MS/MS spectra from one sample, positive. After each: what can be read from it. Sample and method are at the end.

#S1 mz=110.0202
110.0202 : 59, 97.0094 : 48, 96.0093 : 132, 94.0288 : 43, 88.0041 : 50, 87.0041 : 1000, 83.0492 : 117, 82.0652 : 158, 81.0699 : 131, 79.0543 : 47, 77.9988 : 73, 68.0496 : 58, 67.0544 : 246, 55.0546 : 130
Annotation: No confident formula. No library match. tR 259 s.

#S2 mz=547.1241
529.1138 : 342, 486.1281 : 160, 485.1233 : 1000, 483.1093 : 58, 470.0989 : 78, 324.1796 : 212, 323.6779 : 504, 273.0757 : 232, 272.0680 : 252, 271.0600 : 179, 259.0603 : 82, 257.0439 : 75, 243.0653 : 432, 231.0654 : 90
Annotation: Likely formula C29H22O11 ([M+H]+, ion C29H23O11+). tR 293 s.
Peak assignments: 231.0654 = C13H11O4+; 243.0653 = C14H11O4+; 257.0439 = C14H9O5+; 259.0603 = C14H11O5+; 271.0600 = C15H11O5+; 272.0680 = C15H12O5+•; 273.0757 = C15H13O5+; 483.1093 = C28H19O8+; 485.1233 = C28H21O8+; 529.1138 = C29H21O10+

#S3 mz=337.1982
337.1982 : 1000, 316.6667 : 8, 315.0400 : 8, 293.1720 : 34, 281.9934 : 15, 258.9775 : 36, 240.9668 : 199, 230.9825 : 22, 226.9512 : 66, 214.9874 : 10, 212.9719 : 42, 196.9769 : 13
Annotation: Best ion formula, uncertain: C15H25N6O3+. This scan alone may not settle the call. tR 252 s.

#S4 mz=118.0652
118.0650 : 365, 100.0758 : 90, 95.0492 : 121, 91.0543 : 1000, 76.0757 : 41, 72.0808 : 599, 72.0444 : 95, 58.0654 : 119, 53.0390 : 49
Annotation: Best ion formula, uncertain: C8H8N+. tR 300 s.
Peak assignments: 53.0390 = C4H5+; 91.0543 = C7H7+; 118.0650 = C8H8N+ (precursor)

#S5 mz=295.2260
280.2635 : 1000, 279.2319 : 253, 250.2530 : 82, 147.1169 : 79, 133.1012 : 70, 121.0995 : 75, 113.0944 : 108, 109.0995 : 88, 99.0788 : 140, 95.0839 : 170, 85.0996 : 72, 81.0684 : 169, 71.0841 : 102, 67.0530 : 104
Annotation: Best ion formula, uncertain: C18H31O3+. This scan alone may not settle the call. Some main peaks are unassigned, so the spectrum may be mixed. tR 274 s.

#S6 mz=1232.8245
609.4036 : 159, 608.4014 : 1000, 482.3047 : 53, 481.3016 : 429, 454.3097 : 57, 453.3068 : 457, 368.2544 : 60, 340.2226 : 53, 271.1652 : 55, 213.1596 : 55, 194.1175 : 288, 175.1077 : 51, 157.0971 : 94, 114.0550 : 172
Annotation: Likely formula C31H53N5O7 ([2M+NH4]+, ion C62H110N11O14+). Class: Peptidomimetics. Another ion of the same compound would help confirm this. tR 299 s.
Peak assignments: 114.0550 = C5H8NO2+; 157.0971 = C7H13N2O2+; 175.1077 = C7H15N2O3+; 194.1175 = C11H16NO2+; 213.1596 = C11H21N2O2+; 271.1652 = C13H23N2O4+; 340.2226 = C17H30N3O4+; 368.2544 = C19H34N3O4+

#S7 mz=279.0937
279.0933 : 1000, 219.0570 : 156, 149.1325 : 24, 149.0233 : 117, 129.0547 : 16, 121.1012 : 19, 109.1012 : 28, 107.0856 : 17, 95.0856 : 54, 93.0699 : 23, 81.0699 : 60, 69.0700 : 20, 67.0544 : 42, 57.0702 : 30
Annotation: Best ion formula, uncertain: C18H16OP+. tR 299 s.

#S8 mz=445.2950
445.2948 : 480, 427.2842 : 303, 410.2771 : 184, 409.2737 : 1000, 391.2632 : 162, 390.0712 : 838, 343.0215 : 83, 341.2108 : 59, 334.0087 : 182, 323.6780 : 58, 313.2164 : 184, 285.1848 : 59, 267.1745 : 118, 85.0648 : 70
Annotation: Likely formula C27H40O5 ([M+H]+, ion C27H41O5+). tR 276 s.
Peak assignments: 85.0648 = C5H9O+; 267.1745 = C19H23O+; 285.1848 = C19H25O2+; 313.2164 = C21H29O2+; 341.2108 = C22H29O3+; 391.2632 = C27H35O2+; 409.2737 = C27H37O3+; 427.2842 = C27H39O4+; 445.2948 = C27H41O5+ (precursor)

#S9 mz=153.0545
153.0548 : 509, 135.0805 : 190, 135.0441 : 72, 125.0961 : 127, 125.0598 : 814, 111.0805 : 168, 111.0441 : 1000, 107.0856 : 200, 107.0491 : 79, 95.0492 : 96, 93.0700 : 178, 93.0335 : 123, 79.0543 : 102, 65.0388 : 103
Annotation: Likely formula C8H8O3 ([M+H]+, ion C8H9O3+). tR 262 s.
Peak assignments: 65.0388 = C5H5+; 79.0543 = C6H7+; 93.0335 = C6H5O+; 95.0492 = C6H7O+; 107.0491 = C7H7O+; 111.0441 = C6H7O2+; 125.0598 = C7H9O2+; 135.0441 = C8H7O2+; 153.0548 = C8H9O3+ (precursor)

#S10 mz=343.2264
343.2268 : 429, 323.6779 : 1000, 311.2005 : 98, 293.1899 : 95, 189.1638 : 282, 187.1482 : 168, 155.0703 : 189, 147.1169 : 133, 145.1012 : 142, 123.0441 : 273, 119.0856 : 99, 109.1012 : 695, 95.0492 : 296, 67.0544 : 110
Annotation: Composition C22H31O3+; not identified further. tR 283 s.
Peak assignments: 67.0544 = C5H7+; 95.0492 = C6H7O+; 109.1012 = C8H13+; 119.0856 = C9H11+; 123.0441 = C7H7O2+; 145.1012 = C11H13+; 147.1169 = C11H15+; 155.0703 = C8H11O3+; 187.1482 = C14H19+; 189.1638 = C14H21+; 293.1899 = C21H25O+; 311.2005 = C21H27O2+; 343.2268 = C22H31O3+ (precursor)

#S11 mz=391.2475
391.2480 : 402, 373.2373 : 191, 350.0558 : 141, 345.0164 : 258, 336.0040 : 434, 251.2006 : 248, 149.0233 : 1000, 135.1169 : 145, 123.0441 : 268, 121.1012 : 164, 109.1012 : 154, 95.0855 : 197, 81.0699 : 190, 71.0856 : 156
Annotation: Likely formula C23H34O5 ([M+H]+, ion C23H35O5+). tR 273 s.
Peak assignments: 71.0856 = C5H11+; 81.0699 = C6H9+; 95.0855 = C7H11+; 109.1012 = C8H13+; 123.0441 = C7H7O2+; 135.1169 = C10H15+; 149.0233 = C8H5O3+; 251.2006 = C16H27O2+; 373.2373 = C23H33O4+; 391.2480 = C23H35O5+ (precursor)

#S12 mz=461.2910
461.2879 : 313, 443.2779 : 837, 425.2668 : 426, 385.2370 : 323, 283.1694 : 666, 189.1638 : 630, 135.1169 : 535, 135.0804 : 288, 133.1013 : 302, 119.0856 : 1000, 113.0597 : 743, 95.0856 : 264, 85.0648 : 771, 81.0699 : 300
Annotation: Best ion formula, uncertain: C27H41O6+. This scan alone may not settle the call. tR 297 s.
Peak assignments: 81.0699 = C6H9+; 85.0648 = C5H9O+; 95.0856 = C7H11+; 113.0597 = C6H9O2+; 119.0856 = C9H11+; 133.1013 = C10H13+; 135.0804 = C9H11O+; 135.1169 = C10H15+; 189.1638 = C14H21+; 283.1694 = C19H23O2+; 385.2370 = C24H33O4+; 443.2779 = C27H39O5+; 461.2879 = C27H41O6+ (precursor)

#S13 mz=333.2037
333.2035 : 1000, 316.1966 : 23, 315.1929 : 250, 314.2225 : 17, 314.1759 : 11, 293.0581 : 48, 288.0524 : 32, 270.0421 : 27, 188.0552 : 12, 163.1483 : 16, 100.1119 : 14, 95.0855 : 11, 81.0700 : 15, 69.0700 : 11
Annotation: Likely formula C18H30O4 ([M+Na]+, ion C18H30NaO4+). tR 301 s.
Peak assignments: 69.0700 = C5H9+; 81.0700 = C6H9+; 95.0855 = C7H11+; 163.1483 = C12H19+; 315.1929 = C18H28NaO3+; 333.2035 = C18H30NaO4+ (precursor)

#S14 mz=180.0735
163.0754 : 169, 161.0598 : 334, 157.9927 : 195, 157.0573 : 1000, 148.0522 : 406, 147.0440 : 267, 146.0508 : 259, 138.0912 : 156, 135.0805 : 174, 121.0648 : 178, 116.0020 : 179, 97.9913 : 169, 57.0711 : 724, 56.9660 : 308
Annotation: Best ion formula, uncertain: C10H11O3+. The selected precursor is its M+1 isotope peak. tR 259 s.

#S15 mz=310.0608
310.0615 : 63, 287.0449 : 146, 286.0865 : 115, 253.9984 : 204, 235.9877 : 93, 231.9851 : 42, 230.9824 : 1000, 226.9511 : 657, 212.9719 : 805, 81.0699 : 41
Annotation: Reads as inorganic or metal-containing ion. tR 249 s.

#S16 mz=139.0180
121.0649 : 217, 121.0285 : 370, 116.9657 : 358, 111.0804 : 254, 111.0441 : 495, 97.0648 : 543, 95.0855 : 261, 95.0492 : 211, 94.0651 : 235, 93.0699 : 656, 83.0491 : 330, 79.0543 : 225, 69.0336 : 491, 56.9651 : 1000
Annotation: Reads as calcium adduct ion (CaC4H7N2O+). This scan alone may not settle the call. tR 292 s.

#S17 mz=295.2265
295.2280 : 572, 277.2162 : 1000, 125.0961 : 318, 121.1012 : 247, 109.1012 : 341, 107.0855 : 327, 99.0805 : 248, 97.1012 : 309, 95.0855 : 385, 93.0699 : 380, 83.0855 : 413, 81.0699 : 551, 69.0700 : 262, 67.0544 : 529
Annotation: A weak lead: FA 18:3;O, C18H30O3, [M+H]+. tR 298 s.
Peak assignments: 67.0544 = C5H7+; 69.0700 = C5H9+; 81.0699 = C6H9+; 83.0855 = C6H11+; 93.0699 = C7H9+; 95.0855 = C7H11+; 97.1012 = C7H13+; 99.0805 = C6H11O+; 107.0855 = C8H11+; 109.1012 = C8H13+; 125.0961 = C8H13O+; 277.2162 = C18H29O2+; 295.2280 = C18H31O3+ (precursor)

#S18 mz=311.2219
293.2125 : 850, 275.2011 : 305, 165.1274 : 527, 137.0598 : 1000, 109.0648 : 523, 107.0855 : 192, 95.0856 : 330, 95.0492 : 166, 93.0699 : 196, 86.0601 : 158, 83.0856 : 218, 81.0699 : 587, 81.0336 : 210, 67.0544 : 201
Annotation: Likely formula C18H30O4 ([M+H]+, ion C18H31O4+). tR 285 s.
Peak assignments: 67.0544 = C5H7+; 81.0336 = C5H5O+; 81.0699 = C6H9+; 83.0856 = C6H11+; 93.0699 = C7H9+; 95.0492 = C6H7O+; 95.0856 = C7H11+; 107.0855 = C8H11+; 109.0648 = C7H9O+; 137.0598 = C8H9O2+; 165.1274 = C11H17O+; 275.2011 = C18H27O2+

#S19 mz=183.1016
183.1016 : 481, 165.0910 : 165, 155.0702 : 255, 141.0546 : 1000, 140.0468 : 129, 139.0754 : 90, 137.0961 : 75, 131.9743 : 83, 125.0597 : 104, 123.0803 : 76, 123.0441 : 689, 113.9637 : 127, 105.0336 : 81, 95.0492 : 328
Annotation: Likely formula C10H14O3 ([M+H]+, ion C10H15O3+). This scan alone may not settle the call. tR 267 s.
Peak assignments: 95.0492 = C6H7O+; 105.0336 = C7H5O+; 123.0441 = C7H7O2+; 123.0803 = C8H11O+; 125.0597 = C7H9O2+; 137.0961 = C9H13O+; 139.0754 = C8H11O2+; 140.0468 = C7H8O3+•; 141.0546 = C7H9O3+; 155.0702 = C8H11O3+; 165.0910 = C10H13O2+; 183.1016 = C10H15O3+ (precursor)

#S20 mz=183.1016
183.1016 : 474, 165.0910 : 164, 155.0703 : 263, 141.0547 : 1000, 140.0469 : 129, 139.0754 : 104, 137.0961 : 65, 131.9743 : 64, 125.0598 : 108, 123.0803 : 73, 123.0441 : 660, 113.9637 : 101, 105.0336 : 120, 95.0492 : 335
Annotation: Likely formula C10H14O3 ([M+H]+, ion C10H15O3+). This scan alone may not settle the call. tR 246 s.
Peak assignments: 95.0492 = C6H7O+; 105.0336 = C7H5O+; 123.0441 = C7H7O2+; 123.0803 = C8H11O+; 125.0598 = C7H9O2+; 137.0961 = C9H13O+; 139.0754 = C8H11O2+; 140.0469 = C7H8O3+•; 141.0547 = C7H9O3+; 155.0703 = C8H11O3+; 165.0910 = C10H13O2+; 183.1016 = C10H15O3+ (precursor)

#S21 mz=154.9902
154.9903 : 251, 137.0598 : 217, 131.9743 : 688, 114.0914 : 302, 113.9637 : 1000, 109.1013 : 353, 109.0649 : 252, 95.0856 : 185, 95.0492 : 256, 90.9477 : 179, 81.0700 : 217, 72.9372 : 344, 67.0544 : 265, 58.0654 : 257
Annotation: Reads as iron adduct ion (FeC4H7N2O+). tR 300 s.

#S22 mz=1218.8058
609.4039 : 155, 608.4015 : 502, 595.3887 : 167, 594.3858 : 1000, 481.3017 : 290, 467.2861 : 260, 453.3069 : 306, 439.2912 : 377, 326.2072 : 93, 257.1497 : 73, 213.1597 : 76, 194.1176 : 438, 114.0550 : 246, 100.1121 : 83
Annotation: By mass alone: 114.0550 C5H8NO2+, 100.1121 C6H14N+. No confident formula. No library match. tR 266 s.

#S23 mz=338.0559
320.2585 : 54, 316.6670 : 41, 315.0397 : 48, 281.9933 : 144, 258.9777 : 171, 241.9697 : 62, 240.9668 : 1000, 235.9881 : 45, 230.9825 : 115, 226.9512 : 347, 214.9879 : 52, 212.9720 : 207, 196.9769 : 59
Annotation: Reads as inorganic or metal-containing ion. tR 282 s.

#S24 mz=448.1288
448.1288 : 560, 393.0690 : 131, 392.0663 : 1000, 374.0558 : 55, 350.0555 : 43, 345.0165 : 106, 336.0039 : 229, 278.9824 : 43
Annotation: Reads as metal adduct ion. tR 270 s.

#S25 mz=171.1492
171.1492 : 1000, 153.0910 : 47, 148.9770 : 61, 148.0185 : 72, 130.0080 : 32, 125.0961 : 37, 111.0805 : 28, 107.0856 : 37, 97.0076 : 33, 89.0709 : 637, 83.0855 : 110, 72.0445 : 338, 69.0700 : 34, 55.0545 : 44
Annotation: Likely formula C9H18N2O ([M+H]+, ion C9H19N2O+). tR 268 s.
Peak assignments: 55.0545 = C4H7+; 69.0700 = C5H9+; 72.0445 = C3H6NO+; 83.0855 = C6H11+; 89.0709 = C3H9N2O+; 107.0856 = C8H11+; 111.0805 = C7H11O+; 125.0961 = C8H13O+; 171.1492 = C9H19N2O+ (precursor)
Structure candidates for C9H18N2O [M+H]+, most likely first: 3-Cyclohexyl-1,1-dimethylurea, CN(C)C(=O)NC1CCCCC1: 37%; not listed: 63%

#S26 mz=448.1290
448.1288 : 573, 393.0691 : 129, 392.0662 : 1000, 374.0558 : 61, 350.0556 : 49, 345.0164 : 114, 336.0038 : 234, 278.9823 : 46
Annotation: Reads as metal adduct ion. tR 291 s.

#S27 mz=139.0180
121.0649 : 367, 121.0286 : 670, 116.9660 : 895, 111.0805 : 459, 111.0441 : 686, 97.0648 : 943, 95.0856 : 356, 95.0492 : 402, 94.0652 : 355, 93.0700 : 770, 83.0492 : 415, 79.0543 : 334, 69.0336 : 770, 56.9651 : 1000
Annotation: Reads as calcium adduct ion (CaC4H7N2O+). This scan alone may not settle the call. tR 256 s.

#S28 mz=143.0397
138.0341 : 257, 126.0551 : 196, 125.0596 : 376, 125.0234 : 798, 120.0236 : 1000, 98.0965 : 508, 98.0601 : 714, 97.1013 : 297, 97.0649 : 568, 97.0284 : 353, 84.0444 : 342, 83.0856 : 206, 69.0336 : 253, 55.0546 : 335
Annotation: By mass alone: 98.0601 C5H8NO+, 97.0649 C6H9O+, 84.0444 C4H6NO+, 69.0336 C4H5O+. Often a marker: 84.0444 (glutamate or glutamine fragment); isomers are possible. No confident formula. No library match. tR 259 s.

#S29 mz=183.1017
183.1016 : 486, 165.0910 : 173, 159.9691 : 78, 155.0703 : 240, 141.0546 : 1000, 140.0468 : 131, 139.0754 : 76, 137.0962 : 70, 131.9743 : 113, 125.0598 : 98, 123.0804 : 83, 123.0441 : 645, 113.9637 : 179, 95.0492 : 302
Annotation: Likely formula C10H14O3 ([M+H]+, ion C10H15O3+). This scan alone may not settle the call. tR 290 s.
Peak assignments: 95.0492 = C6H7O+; 123.0441 = C7H7O2+; 123.0804 = C8H11O+; 125.0598 = C7H9O2+; 137.0962 = C9H13O+; 139.0754 = C8H11O2+; 140.0468 = C7H8O3+•; 141.0546 = C7H9O3+; 155.0703 = C8H11O3+; 165.0910 = C10H13O2+; 183.1016 = C10H15O3+ (precursor)

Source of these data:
MS platform: Q Exactive
Preparation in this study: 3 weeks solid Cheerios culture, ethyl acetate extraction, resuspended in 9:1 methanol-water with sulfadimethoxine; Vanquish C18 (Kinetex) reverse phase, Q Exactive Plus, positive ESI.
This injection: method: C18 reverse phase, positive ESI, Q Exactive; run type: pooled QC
Dataset: Chemical and Genetic Fungal Diversity
Keywords: LCMS, ALTERNARIA
MassIVE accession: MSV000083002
